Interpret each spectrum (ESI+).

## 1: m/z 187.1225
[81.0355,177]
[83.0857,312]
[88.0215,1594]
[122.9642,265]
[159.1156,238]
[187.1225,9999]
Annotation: Tentative composition C12H15N2+. A better scan would help confirm this. RT = 431 s

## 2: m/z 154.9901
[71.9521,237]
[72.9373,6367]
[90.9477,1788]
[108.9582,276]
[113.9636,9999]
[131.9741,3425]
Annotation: Likely inorganic or metal-containing ion. RT = 428 s

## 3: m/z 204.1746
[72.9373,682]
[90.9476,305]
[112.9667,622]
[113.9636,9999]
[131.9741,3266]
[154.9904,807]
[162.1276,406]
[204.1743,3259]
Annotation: Tentative composition C14H22N+. Another ion of the same compound would help confirm this. Much of the strong signal is not assigned to this ion. RT = 429 s

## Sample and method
Organism or sample type: Rattus
Instrument: Q Exactive
Preparation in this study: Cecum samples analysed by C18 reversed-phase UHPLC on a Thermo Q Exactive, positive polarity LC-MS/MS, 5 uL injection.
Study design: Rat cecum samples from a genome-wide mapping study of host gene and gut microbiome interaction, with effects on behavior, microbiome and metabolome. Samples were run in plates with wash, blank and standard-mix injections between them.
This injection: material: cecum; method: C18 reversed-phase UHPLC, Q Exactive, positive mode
Study: SEED - Rat Cecum
MassIVE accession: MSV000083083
